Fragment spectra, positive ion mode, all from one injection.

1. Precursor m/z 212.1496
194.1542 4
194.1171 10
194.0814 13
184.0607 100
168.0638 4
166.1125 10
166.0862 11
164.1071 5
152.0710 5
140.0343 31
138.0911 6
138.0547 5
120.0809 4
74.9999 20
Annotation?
No confident match or formula. It comes off at 0.5 min.

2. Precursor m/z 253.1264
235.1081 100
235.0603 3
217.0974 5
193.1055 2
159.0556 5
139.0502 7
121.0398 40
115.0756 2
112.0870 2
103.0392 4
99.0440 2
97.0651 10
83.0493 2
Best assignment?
Small ions: 97.0651 C6H9O+. It comes off at 0.7 min.

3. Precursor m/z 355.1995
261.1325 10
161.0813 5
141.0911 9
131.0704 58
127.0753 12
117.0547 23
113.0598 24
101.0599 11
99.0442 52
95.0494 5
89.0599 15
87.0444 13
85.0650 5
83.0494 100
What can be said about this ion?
Small ions: 161.0813 C7H13O4+, 141.0911 C8H13O2+, 131.0704 C6H11O3+, 127.0753 C7H11O2+, 117.0547 C5H9O3+, 113.0598 C6H9O2+, 101.0599 C5H9O2+, 99.0442 C5H7O2+, 95.0494 C6H7O+, 89.0599 C4H9O2+, 87.0444 C4H7O2+, 85.0650 C5H9O+, 83.0494 C5H7O+. It comes off at 2.4 min.

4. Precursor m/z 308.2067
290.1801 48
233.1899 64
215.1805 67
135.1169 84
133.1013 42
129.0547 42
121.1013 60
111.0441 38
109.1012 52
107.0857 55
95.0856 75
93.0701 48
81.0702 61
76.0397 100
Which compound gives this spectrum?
Ranked ion formulas (unconfirmed): C14H30NO6+ (84% of fragment height). Assuming C14H30NO6+: peaks explained: 135.1169 C10H15+, 133.1013 C10H13+, 129.0547 C6H9O3+, 121.1013 C9H13+, 111.0441 C6H7O2+, 109.1012 C8H13+, 107.0857 C8H11+, 95.0856 C7H11+, 93.0701 C7H9+, 81.0702 C6H9+. It comes off at 3.3 min.

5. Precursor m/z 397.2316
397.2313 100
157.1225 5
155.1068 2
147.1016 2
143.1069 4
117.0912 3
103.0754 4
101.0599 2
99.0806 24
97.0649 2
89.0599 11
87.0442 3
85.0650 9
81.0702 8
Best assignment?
Likely formula C18H34N2O6 ([M+Na]+, ion C18H34N2NaO6+). Another ion of the same compound would help confirm this. Estimated probability 0.86. It comes off at 3.6 min.
Annotated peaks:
397.2313 precursor
157.1225 C9H17O2+
155.1068 C9H15O2+
147.1016 C7H15O3+
143.1069 C8H15O2+
117.0912 C6H13O2+
103.0754 C5H11O2+
101.0599 C5H9O2+
99.0806 C6H11O+
97.0649 C6H9O+
89.0599 C4H9O2+
87.0442 C4H7O2+
85.0650 C5H9O+
81.0702 C6H9+

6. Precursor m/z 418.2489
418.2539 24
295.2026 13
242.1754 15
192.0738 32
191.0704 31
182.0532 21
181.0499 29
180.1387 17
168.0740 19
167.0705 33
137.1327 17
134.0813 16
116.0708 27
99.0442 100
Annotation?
Small ions: 137.1327 C10H17+, 134.0813 C5H12NO3+, 116.0708 C5H10NO2+, 99.0442 C5H7O2+. It comes off at 3.8 min.

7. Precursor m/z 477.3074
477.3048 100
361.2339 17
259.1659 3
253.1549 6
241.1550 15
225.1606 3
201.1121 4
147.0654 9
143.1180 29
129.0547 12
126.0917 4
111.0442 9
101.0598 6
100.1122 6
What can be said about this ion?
Small ions: 147.0654 C6H11O4+, 143.1180 C7H15N2O+, 129.0547 C6H9O3+, 126.0917 C7H12NO+, 111.0442 C6H7O2+, 101.0598 C5H9O2+, 100.1122 C6H14N+. It comes off at 3.9 min.

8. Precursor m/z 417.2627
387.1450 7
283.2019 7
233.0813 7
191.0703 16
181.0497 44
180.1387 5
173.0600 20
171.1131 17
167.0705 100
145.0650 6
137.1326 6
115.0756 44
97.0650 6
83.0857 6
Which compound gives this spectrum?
Tentative composition C23H38NaO5+. Another ion of the same compound would help confirm this. Estimated probability 0.63. It comes off at 4.1 min.
Annotated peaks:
191.0703 C11H11O3+
181.0497 C9H9O4+
173.0600 C11H9O2+
167.0705 C9H11O3+
145.0650 C10H9O+
137.1326 C10H17+
115.0756 C6H11O2+
97.0650 C6H9O+
83.0857 C6H11+

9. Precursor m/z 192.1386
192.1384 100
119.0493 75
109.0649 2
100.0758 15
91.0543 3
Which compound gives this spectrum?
Tentatively DEET, CCN(CC)C(=O)c1cccc(C)c1 (C12H17NO, [M+H]+). Class: Benzene and substituted derivatives. Estimated probability 0.52. It comes off at 4.1 min.
Candidates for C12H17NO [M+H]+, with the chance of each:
DEET, CCN(CC)C(=O)c1cccc(C)c1 (0.52)
other (0.48)
Annotated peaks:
192.1384 precursor
119.0493 C8H7O+ loss of C4H11N
100.0758 C5H10NO+ loss of C7H8
91.0543 C7H7+

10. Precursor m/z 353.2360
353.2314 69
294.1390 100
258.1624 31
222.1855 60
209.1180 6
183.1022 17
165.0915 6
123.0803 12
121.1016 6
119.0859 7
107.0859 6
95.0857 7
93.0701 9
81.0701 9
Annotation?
Small ions: 123.0803 C8H11O+, 121.1016 C9H13+, 119.0859 C9H11+, 107.0859 C8H11+, 95.0857 C7H11+, 93.0701 C7H9+, 81.0701 C6H9+. It comes off at 4.2 min.

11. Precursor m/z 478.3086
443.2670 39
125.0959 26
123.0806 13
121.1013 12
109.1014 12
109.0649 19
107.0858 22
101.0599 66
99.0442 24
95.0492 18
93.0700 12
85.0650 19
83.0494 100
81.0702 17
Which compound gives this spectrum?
Small ions: 125.0959 C8H13O+, 123.0806 C8H11O+, 121.1013 C9H13+, 109.1014 C8H13+, 109.0649 C7H9O+, 107.0858 C8H11+, 101.0599 C5H9O2+, 99.0442 C5H7O2+, 95.0492 C6H7O+, 93.0700 C7H9+, 85.0650 C5H9O+, 83.0494 C5H7O+, 81.0702 C6H9+. It comes off at 4.3 min.

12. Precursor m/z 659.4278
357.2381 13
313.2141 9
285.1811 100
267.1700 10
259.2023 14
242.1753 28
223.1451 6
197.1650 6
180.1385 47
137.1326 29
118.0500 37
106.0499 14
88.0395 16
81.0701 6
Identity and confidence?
Small ions: 137.1326 C10H17+, 118.0500 C4H8NO3+, 106.0499 C3H8NO3+, 88.0395 C3H6NO2+, 81.0701 C6H9+. Ranked ion formulas (unconfirmed): C37H59N2O8+ (96% of fragment height). It comes off at 4.6 min.

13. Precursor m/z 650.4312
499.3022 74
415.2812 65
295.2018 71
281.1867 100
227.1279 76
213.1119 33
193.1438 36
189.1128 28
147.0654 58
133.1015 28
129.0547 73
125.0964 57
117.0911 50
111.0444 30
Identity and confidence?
Small ions: 147.0654 C6H11O4+, 133.1015 C10H13+, 129.0547 C6H9O3+, 125.0964 C8H13O+, 117.0911 C6H13O2+, 111.0444 C6H7O2+. It comes off at 4.9 min.

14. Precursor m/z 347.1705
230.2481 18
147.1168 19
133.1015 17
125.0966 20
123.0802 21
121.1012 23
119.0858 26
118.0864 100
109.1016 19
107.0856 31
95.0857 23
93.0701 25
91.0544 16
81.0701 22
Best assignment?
Small ions: 147.1168 C11H15+, 133.1015 C10H13+, 125.0966 C8H13O+, 121.1012 C9H13+, 119.0858 C9H11+, 118.0864 C5H12NO2+, 109.1016 C8H13+, 107.0856 C8H11+, 95.0857 C7H11+, 93.0701 C7H9+, 91.0544 C7H7+, 81.0701 C6H9+. Commonly read as 91.0544 (benzyl or tropylium), though other structures fit. It comes off at 5.2 min.

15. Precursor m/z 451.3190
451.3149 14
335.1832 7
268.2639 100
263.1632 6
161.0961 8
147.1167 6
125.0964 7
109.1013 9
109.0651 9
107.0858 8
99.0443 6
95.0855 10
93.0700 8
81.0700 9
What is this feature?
Small ions: 147.1167 C11H15+, 125.0964 C8H13O+, 109.1013 C8H13+, 109.0651 C7H9O+, 107.0858 C8H11+, 99.0443 C5H7O2+, 95.0855 C7H11+, 93.0700 C7H9+, 81.0700 C6H9+. Ranked ion formulas (unconfirmed): C25H43N2O5+ (91% of fragment height). It comes off at 5.2 min.

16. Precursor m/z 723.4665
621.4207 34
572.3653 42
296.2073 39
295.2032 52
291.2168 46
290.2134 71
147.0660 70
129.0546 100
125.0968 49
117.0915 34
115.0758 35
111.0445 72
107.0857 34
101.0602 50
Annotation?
Small ions: 129.0546 C6H9O3+, 125.0968 C8H13O+, 117.0915 C6H13O2+, 115.0758 C6H11O2+, 111.0445 C6H7O2+, 107.0857 C8H11+, 101.0602 C5H9O2+. It comes off at 5.2 min.

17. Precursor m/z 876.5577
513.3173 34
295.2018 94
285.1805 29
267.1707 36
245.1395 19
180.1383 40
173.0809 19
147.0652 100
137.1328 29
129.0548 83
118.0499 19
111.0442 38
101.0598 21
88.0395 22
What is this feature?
Small ions: 137.1328 C10H17+, 129.0548 C6H9O3+, 118.0499 C4H8NO3+, 111.0442 C6H7O2+, 101.0598 C5H9O2+, 88.0395 C3H6NO2+. It comes off at 5.3 min.

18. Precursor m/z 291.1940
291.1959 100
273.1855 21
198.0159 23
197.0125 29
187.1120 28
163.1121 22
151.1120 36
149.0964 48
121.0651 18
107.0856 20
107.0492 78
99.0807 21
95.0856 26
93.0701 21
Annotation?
Small ions: 163.1121 C11H15O+, 151.1120 C10H15O+, 149.0964 C10H13O+, 121.0651 C8H9O+, 107.0856 C8H11+, 107.0492 C7H7O+, 99.0807 C6H11O+, 95.0856 C7H11+, 93.0701 C7H9+. It comes off at 5.4 min.

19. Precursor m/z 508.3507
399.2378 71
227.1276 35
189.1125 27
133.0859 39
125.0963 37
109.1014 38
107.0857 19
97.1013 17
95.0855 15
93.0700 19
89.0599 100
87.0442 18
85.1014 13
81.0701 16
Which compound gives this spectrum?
Small ions: 133.0859 C6H13O3+, 125.0963 C8H13O+, 109.1014 C8H13+, 107.0857 C8H11+, 97.1013 C7H13+, 95.0855 C7H11+, 93.0700 C7H9+, 89.0599 C4H9O2+, 87.0442 C4H7O2+, 85.1014 C6H13+, 81.0701 C6H9+. Commonly read as 133.0859 (polyethylene glycol unit), 89.0599 (polyethylene glycol unit), though other structures fit. Ranked ion formulas (unconfirmed): C25H50NO9+ (91% of fragment height). It comes off at 5.5 min.

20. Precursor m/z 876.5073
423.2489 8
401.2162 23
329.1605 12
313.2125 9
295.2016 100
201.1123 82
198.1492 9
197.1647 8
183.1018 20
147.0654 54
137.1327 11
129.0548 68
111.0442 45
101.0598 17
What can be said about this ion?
Small ions: 147.0654 C6H11O4+, 137.1327 C10H17+, 129.0548 C6H9O3+, 111.0442 C6H7O2+, 101.0598 C5H9O2+. It comes off at 5.5 min.

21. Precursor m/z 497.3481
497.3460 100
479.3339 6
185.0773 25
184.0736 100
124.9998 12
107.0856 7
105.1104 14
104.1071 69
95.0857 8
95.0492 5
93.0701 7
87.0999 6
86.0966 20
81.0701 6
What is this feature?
Small ions: 107.0856 C8H11+, 104.1071 C5H14NO+, 95.0857 C7H11+, 95.0492 C6H7O+, 93.0701 C7H9+, 86.0966 C5H12N+, 81.0701 C6H9+. Commonly read as 104.1071 (choline), though other structures fit. It comes off at 5.8 min.

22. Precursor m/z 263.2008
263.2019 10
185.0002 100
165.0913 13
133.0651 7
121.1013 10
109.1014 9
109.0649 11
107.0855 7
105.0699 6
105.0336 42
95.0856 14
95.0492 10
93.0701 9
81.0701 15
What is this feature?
Composition C17H27O2+; not identified further. It comes off at 5.8 min.

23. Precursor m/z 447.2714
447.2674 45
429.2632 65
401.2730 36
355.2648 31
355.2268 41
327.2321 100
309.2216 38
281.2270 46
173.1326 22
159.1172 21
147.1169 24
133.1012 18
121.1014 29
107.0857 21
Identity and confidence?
Small ions: 173.1326 C13H17+, 159.1172 C12H15+, 147.1169 C11H15+, 133.1012 C10H13+, 121.1014 C9H13+, 107.0857 C8H11+. Ranked ion formulas (unconfirmed): C24H40NaO6+ (94% of fragment height). It comes off at 6.0 min.

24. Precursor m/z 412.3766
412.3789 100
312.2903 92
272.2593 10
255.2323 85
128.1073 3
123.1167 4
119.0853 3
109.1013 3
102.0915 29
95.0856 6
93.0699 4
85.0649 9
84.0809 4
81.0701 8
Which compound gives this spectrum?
Small ions: 102.0915 C5H12NO+, 95.0856 C7H11+, 85.0649 C5H9O+, 81.0701 C6H9+. It comes off at 6.0 min.

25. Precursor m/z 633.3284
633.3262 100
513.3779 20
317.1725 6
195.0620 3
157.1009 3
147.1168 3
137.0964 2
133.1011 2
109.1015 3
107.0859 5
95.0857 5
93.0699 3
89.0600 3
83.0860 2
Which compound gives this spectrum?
Tentative composition C34H49O11+. Estimated probability 0.50. It comes off at 6.6 min.
Annotated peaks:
633.3262 precursor
157.1009 C12H13+
147.1168 C11H15+
137.0964 C9H13O+
133.1011 C10H13+
109.1015 C8H13+
107.0859 C8H11+
95.0857 C7H11+
93.0699 C7H9+
89.0600 C4H9O2+
83.0860 C6H11+

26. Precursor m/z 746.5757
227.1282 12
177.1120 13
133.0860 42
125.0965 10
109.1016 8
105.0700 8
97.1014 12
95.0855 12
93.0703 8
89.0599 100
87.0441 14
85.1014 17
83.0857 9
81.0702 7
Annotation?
Small ions: 133.0860 C6H13O3+, 125.0965 C8H13O+, 109.1016 C8H13+, 105.0700 C8H9+, 97.1014 C7H13+, 95.0855 C7H11+, 93.0703 C7H9+, 89.0599 C4H9O2+, 87.0441 C4H7O2+, 85.1014 C6H13+, 83.0857 C6H11+, 81.0702 C6H9+. Commonly read as 133.0860 (polyethylene glycol unit), 89.0599 (polyethylene glycol unit), though other structures fit. It comes off at 6.8 min.

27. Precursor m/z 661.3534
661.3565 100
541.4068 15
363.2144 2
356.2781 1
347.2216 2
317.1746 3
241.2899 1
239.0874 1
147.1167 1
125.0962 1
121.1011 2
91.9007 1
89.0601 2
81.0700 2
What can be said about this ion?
Small ions: 147.1167 C11H15+, 125.0962 C8H13O+, 121.1011 C9H13+, 89.0601 C4H9O2+, 81.0700 C6H9+. Commonly read as 89.0601 (polyethylene glycol unit), though other structures fit. It comes off at 7.5 min.

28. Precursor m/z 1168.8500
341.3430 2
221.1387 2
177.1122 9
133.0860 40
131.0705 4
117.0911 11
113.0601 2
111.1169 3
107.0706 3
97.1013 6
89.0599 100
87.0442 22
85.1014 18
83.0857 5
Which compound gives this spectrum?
Tentatively CCCCCCCCCCCCCCCCCCOCCOCCOCCOCCOCCOCCOCCOCCOCCOCCOCCOCCOCCOCCOCCOCCOCCOCCOCCOCCO or a related isomer (C58H118O21, [M+NH4]+). Estimated probability 0.53. It comes off at 8.1 min.
Candidates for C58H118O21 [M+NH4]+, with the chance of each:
CCCCCCCCCCCCCCCCCCOCCOCCOCCOCCOCCOCCOCCOCCOCCOCCOCCOCCOCCOCCOCCOCCOCCOCCOCCOCCO (0.53)
other (0.47)
Annotated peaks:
177.1122 C8H17O4+
133.0860 C6H13O3+
131.0705 C6H11O3+
117.0911 C6H13O2+
97.1013 C7H13+
89.0599 C4H9O2+
87.0442 C4H7O2+
85.1014 C6H13+
83.0857 C6H11+

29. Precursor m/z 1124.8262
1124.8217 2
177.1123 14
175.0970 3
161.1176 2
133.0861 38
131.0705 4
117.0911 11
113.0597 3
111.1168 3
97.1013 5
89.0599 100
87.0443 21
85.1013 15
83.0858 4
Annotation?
Tentatively CCCCCCCCCCCCCCCCCCOCCOCCOCCOCCOCCOCCOCCOCCOCCOCCOCCOCCOCCOCCOCCOCCOCCOCCOCCO or a related isomer (C56H114O20, [M+NH4]+). Estimated probability 0.51. It comes off at 8.2 min.
Candidates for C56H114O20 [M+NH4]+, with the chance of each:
CCCCCCCCCCCCCCCCCCOCCOCCOCCOCCOCCOCCOCCOCCOCCOCCOCCOCCOCCOCCOCCOCCOCCOCCOCCO (0.41)
other (0.59)
Annotated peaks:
1124.8217 precursor
177.1123 C8H17O4+
133.0861 C6H13O3+
131.0705 C6H11O3+
117.0911 C6H13O2+
97.1013 C7H13+
89.0599 C4H9O2+
87.0443 C4H7O2+
85.1013 C6H13+

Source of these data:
Organism listed for the study: Homo sapiens
Mass spectrometer: Q Exactive
Study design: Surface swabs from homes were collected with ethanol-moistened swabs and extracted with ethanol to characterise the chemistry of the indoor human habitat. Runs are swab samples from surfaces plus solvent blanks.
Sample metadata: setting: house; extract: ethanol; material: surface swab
Title: Homechem LCMS data
